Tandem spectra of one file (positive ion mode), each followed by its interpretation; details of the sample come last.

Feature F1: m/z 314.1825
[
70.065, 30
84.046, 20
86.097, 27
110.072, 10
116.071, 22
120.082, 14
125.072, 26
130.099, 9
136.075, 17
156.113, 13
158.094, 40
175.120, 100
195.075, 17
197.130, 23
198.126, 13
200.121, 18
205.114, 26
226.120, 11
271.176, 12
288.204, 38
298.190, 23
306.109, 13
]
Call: Small ions: 125.072 C6H9N2O+, 116.071 C5H10NO2+, 110.072 C5H8N3+, 70.065 C4H8N+. Often a marker: 70.065 (proline immonium); isomers are possible. Formula: undetermined. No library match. RT = 3.0 min

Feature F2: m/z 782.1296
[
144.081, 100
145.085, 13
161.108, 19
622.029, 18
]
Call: Small ions: 161.108 C10H13N2+, 144.081 C10H10N+. Formula: undetermined. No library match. RT = 3.0 min

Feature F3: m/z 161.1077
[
91.055, 6 "C7H7+ loss of C3H6N2"
103.055, 6 "C8H7+ loss of C2H6N2"
115.055, 19 "C9H7+ loss of CH6N2"
116.059, 4
117.069, 25
127.055, 6
128.051, 5
142.065, 4
143.073, 43 "C10H9N+•"
144.081, 100 "C10H10N+ loss of NH3"
145.085, 12
155.061, 6
]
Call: [M+H]+ of C10H12N2, probably Tryptamine, NCCc1c[nH]c2ccccc12. Class: Indoles and derivatives. (p = 0.83). RT = 3.0 min.
Chance of each structure for C10H12N2 [M+H]+: Tryptamine, NCCc1c[nH]c2ccccc12: 0.83; something else: 0.17

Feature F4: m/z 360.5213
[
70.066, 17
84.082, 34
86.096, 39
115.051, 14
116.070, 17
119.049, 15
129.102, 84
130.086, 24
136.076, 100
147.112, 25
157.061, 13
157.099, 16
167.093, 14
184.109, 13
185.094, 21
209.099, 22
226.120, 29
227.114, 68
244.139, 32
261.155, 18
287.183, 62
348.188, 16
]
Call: Small ions: 157.061 C6H9N2O3+, 147.112 C6H15N2O2+, 136.076 C8H10NO+, 129.102 C6H13N2O+, 116.070 C5H10NO2+, 86.096 C5H12N+. Often a marker: 136.076 (tyrosine immonium), 86.096 (leucine or isoleucine immonium); isomers are possible. Formula: undetermined. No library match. RT = 3.1 min

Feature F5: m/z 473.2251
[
116.072, 13 "C5H10NO2+"
122.060, 3
166.050, 3
195.077, 61 "C9H11N2O3+"
196.080, 9
213.087, 4 "C9H13N2O4+"
223.072, 100 "C10H11N2O4+"
224.075, 14
232.145, 3
294.144, 11
322.139, 8 "C15H20N3O5+"
]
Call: Ion formula probably C20H33N4O9+. Another ion of the same compound would help confirm this. (p = 0.72). RT = 3.1 min

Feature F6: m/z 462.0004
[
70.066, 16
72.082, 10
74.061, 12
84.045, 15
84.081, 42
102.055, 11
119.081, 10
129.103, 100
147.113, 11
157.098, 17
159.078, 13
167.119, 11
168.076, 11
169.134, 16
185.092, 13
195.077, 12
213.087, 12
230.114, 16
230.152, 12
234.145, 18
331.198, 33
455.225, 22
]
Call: Small ions: 169.134 C9H17N2O+, 167.119 C9H15N2O+, 157.098 C7H13N2O2+, 147.113 C6H15N2O2+, 129.103 C6H13N2O+, 102.055 C4H8NO2+, 84.081 C5H10N+, 84.045 C4H6NO+, 74.061 C3H8NO+, 70.066 C4H8N+. Often a marker: 84.081 (lysine or pipecolate immonium), 84.045 (glutamate or glutamine fragment), 70.066 (proline immonium); isomers are possible. Formula: undetermined. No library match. RT = 3.1 min

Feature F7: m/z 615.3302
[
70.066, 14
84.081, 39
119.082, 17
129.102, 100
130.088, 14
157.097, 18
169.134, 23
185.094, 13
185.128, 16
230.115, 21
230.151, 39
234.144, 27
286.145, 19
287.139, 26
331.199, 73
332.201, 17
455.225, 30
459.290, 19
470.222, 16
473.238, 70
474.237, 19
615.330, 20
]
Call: Small ions: 169.134 C9H17N2O+, 119.082 C4H11N2O2+, 84.081 C5H10N+. Often a marker: 84.081 (lysine or pipecolate immonium); isomers are possible. Formula: undetermined. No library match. RT = 3.1 min

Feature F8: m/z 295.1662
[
70.068, 10
72.082, 14 "C4H10N+"
84.045, 8 "C4H6NO+"
84.082, 28
86.097, 100 "C5H12N+"
110.072, 19
119.048, 16
120.080, 58 "C8H10N+"
121.081, 8
123.045, 18 "C7H7O2+"
129.103, 12 "C6H13N2O+"
130.086, 16 "C6H12NO2+"
136.076, 90 "C8H10NO+"
137.063, 8
140.082, 8
147.044, 16 "C9H7O2+"
147.114, 14
165.055, 58 "C9H9O3+"
166.086, 18 "C9H12NO2+"
175.121, 10
182.081, 11 "C9H12NO3+"
189.075, 10
]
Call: Tentatively H-Leu-Tyr-OH, CC(C)CC(N)C(=O)NC(Cc1ccc(O)cc1)C(=O)O or a related isomer (C15H22N2O4, [M+H]+). Class: Carboxylic acids and derivatives. (p = 0.53). RT = 3.2 min.
Chance of each structure for C15H22N2O4 [M+H]+: H-Leu-Tyr-OH, CC(C)CC(N)C(=O)NC(Cc1ccc(O)cc1)C(=O)O: 0.53; Ile-Tyr, CCC(C)C(N)C(=O)NC(Cc1ccc(O)cc1)C(=O)O: 0.09; something else: 0.38

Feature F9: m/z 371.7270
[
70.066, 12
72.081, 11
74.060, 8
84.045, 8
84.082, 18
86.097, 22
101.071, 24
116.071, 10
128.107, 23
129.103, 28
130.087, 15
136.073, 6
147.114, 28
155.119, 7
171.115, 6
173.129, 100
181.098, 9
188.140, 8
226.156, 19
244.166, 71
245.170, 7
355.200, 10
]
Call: Small ions: 130.087 C6H12NO2+, 129.103 C6H13N2O+, 116.071 C5H10NO2+, 101.071 C4H9N2O+, 86.097 C5H12N+, 84.045 C4H6NO+, 74.060 C3H8NO+, 72.081 C4H10N+, 70.066 C4H8N+. Often a marker: 86.097 (leucine or isoleucine immonium); isomers are possible. Formula: undetermined. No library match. RT = 3.2 min

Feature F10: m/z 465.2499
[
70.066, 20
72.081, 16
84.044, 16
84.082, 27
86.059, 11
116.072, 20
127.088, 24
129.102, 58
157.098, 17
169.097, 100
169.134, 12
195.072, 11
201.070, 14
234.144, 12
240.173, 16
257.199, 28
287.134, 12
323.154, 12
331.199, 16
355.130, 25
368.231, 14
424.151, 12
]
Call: Small ions: 157.098 C7H13N2O2+, 129.102 C6H13N2O+, 127.088 C6H11N2O+, 84.044 C4H6NO+, 72.081 C4H10N+, 70.066 C4H8N+. Often a marker: 84.044 (glutamate or glutamine fragment), 70.066 (proline immonium); isomers are possible. Formula: undetermined. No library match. RT = 3.2 min

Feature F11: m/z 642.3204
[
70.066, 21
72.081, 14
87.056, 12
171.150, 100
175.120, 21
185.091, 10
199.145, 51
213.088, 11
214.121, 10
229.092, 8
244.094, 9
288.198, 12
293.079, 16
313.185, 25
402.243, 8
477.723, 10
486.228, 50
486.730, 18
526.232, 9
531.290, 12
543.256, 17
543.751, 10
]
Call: Small ions: 171.150 C9H19N2O+, 72.081 C4H10N+, 70.066 C4H8N+. Often a marker: 70.066 (proline immonium); isomers are possible. Formula: undetermined. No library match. RT = 3.2 min

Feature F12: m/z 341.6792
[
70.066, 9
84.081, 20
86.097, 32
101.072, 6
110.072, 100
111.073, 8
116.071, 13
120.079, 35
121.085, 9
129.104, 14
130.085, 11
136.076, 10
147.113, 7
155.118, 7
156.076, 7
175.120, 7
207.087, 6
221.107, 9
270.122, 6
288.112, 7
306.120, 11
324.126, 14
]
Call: Small ions: 136.076 C8H10NO+, 116.071 C5H10NO2+, 110.072 C5H8N3+, 86.097 C5H12N+, 84.081 C5H10N+. Often a marker: 110.072 (histidine immonium), 86.097 (leucine or isoleucine immonium), 84.081 (lysine or pipecolate immonium); isomers are possible. Formula: undetermined. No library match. RT = 3.2 min

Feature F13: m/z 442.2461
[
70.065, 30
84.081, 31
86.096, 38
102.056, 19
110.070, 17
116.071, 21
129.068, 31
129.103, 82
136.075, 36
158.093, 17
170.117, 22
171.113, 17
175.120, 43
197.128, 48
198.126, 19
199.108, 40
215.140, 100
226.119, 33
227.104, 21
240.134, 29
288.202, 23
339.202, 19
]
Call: Small ions: 171.113 C8H15N2O2+, 129.103 C6H13N2O+, 116.071 C5H10NO2+, 102.056 C4H8NO2+, 86.096 C5H12N+, 84.081 C5H10N+, 70.065 C4H8N+. Often a marker: 86.096 (leucine or isoleucine immonium), 84.081 (lysine or pipecolate immonium), 70.065 (proline immonium); isomers are possible. Formula: undetermined. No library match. RT = 3.3 min

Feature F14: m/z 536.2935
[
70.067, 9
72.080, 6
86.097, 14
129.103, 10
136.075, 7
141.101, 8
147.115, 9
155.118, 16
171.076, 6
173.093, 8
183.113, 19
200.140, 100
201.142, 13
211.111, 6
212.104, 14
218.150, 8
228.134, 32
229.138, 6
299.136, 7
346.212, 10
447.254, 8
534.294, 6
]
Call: Small ions: 155.118 C8H15N2O+, 129.103 C6H13N2O+, 86.097 C5H12N+, 72.080 C4H10N+. Formula: undetermined. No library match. RT = 3.3 min

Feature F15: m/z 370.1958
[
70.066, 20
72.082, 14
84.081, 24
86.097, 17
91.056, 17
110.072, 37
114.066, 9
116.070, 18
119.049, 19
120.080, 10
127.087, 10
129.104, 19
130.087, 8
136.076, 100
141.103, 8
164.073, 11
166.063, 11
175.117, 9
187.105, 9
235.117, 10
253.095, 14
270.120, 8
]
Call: Small ions: 136.076 C8H10NO+, 127.087 C6H11N2O+, 114.066 C4H8N3O+, 86.097 C5H12N+, 84.081 C5H10N+, 70.066 C4H8N+. Often a marker: 136.076 (tyrosine immonium), 86.097 (leucine or isoleucine immonium), 84.081 (lysine or pipecolate immonium); isomers are possible. Formula: undetermined. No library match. RT = 3.3 min

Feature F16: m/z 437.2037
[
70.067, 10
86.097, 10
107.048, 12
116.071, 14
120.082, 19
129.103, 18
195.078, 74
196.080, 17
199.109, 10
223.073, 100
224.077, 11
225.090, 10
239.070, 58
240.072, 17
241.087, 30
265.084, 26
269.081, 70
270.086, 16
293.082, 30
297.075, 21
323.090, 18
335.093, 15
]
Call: Ion formula probably C20H29N4O7+. A better scan would help confirm this. RT = 3.3 min

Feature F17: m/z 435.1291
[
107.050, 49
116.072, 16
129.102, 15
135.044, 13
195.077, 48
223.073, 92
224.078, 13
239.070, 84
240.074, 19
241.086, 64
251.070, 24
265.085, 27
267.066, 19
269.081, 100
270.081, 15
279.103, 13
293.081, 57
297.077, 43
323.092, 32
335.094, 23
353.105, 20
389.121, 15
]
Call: Small ions: 129.102 C6H13N2O+, 107.050 C7H7O+. Formula: undetermined. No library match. RT = 3.3 min

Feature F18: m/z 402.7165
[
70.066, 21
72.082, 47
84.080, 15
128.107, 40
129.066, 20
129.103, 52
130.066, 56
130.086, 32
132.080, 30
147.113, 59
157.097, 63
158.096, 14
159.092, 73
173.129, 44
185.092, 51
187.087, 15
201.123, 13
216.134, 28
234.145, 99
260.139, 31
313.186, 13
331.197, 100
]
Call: Small ions: 173.129 C8H17N2O2+, 159.092 C10H11N2+, 158.096 C11H12N+, 147.113 C6H15N2O2+, 132.080 C9H10N+, 130.066 C9H8N+, 129.103 C6H13N2O+, 129.066 C5H9N2O2+, 128.107 C7H14NO+, 72.082 C4H10N+, 70.066 C4H8N+. Often a marker: 159.092 (tryptophan immonium), 130.066 (indole methylene), 70.066 (proline immonium); isomers are possible. Formula: undetermined. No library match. RT = 3.3 min

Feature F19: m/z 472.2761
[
70.066, 16 "C4H8N+"
71.069, 6
72.081, 9 "C4H10N+"
84.081, 5 "C5H10N+"
86.096, 9 "C5H12N+"
116.071, 6 "C5H10NO2+"
120.082, 5
128.070, 5 "C6H10NO2+"
129.068, 4
129.103, 9 "C6H13N2O+"
130.087, 6 "C6H12NO2+"
136.078, 10
143.118, 4 "C7H15N2O+"
159.113, 38 "C7H15N2O2+"
171.115, 4
173.093, 5 "C7H13N2O3+"
175.108, 11 "C7H15N2O3+"
187.108, 100 "C8H15N2O3+"
187.145, 4
188.114, 10
212.106, 4
213.127, 4
]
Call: Ion formula probably C21H38N5O7+. (p = 0.53). RT = 3.3 min

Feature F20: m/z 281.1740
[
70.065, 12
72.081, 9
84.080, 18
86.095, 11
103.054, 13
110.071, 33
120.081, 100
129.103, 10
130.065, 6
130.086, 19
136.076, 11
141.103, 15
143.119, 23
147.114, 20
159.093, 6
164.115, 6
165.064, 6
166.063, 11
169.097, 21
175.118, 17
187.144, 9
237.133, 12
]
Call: Small ions: 147.114 C6H15N2O2+, 130.065 C9H8N+, 129.103 C6H13N2O+, 120.081 C8H10N+, 110.071 C5H8N3+, 103.054 C8H7+, 84.080 C5H10N+, 72.081 C4H10N+, 70.065 C4H8N+. Often a marker: 120.081 (phenylalanine immonium), 110.071 (histidine immonium), 84.080 (lysine or pipecolate immonium); isomers are possible. Ranked ion formulas (unconfirmed): C10H26N4O3P+ (score 0.11, explains 72%). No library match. RT = 3.3 min

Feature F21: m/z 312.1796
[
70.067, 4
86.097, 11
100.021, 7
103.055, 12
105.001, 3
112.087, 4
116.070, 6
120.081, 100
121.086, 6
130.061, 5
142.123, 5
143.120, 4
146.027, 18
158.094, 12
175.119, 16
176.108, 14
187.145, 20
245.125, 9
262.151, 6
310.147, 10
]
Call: Small ions: 120.081 C8H10N+, 103.055 C8H7+, 86.097 C5H12N+. Often a marker: 120.081 (phenylalanine immonium); isomers are possible. Ranked ion formulas (unconfirmed): C16H26NO5+ (score 0.13, explains 44%). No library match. RT = 3.4 min

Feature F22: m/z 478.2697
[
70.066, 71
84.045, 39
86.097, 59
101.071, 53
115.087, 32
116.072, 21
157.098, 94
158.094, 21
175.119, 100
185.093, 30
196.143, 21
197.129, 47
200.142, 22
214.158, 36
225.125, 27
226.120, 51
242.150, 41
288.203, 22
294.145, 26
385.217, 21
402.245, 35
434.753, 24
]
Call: Small ions: 157.098 C7H13N2O2+, 115.087 C5H11N2O+, 101.071 C4H9N2O+, 86.097 C5H12N+, 84.045 C4H6NO+, 70.066 C4H8N+. Often a marker: 86.097 (leucine or isoleucine immonium), 84.045 (glutamate or glutamine fragment), 70.066 (proline immonium); isomers are possible. Formula: undetermined. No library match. RT = 3.4 min

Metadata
Organism or sample type: Acinonyx jubatus
MS platform: maXis
Sample: treatment: original diet (Special Beef); material: feces; method: C18 positive ESI maXis; health: healthy
Title: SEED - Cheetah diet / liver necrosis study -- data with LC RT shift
